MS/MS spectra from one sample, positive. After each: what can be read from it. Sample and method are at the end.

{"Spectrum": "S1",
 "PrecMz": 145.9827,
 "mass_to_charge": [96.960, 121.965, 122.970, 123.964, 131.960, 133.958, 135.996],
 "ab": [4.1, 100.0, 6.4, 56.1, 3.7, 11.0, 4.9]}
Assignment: Reads as inorganic or metal-containing ion. (p = 0.80). Retention 531 s.

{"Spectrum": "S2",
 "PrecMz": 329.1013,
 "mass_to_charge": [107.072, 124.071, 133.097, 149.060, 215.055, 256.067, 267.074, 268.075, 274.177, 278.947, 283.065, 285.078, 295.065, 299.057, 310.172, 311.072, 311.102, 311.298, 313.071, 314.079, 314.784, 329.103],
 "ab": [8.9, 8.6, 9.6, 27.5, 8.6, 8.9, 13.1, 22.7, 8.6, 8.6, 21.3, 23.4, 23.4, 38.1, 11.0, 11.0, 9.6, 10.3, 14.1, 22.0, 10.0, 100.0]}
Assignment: Tentative composition C18H17O6+. Retention 232 s.

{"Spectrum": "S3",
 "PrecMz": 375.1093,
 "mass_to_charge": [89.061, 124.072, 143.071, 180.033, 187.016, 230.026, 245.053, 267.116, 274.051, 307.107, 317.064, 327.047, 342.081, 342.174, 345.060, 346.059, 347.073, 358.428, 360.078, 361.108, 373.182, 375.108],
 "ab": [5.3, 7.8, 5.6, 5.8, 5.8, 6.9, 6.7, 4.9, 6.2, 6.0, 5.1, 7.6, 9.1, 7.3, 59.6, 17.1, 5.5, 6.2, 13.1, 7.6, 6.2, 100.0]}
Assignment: Tentative composition C19H19O8+. Retention 224 s.

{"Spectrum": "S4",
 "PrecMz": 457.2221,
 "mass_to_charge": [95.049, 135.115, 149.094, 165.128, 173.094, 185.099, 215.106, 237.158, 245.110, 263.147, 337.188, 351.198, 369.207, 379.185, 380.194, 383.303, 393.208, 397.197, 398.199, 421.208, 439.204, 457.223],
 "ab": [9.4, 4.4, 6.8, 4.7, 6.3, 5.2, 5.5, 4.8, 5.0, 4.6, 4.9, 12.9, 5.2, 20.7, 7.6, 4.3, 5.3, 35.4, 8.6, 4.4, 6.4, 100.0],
 "annotation": ["C6H7O+", "C10H15+", "", "C11H17O+", "", "", "C14H15O2+", "", "", "C12H23O6+ (loss of C14H10O)", "", "C23H27O3+ (loss of C3H6O4)", "C23H29O4+ (loss of C3H4O3)", "", "", "", "C25H29O4+ (loss of CH2O2 + H2O)", "C24H29O5+ (loss of C2H4O2)", "", "", "", "precursor"]}
Assignment: Tentative composition C26H33O7+. A better scan would help confirm this. (p = 0.72). Retention 232 s.

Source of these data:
Organism or sample type: Homo sapiens
Acquired on: impact
Run details: material: feces; extract: ethanol-water (9:1); clinical group: healthy; method: C18 reverse phase, ESI positive, Maxis Impact HD; time: day 6
Data set: Malawi Legume Study
MassIVE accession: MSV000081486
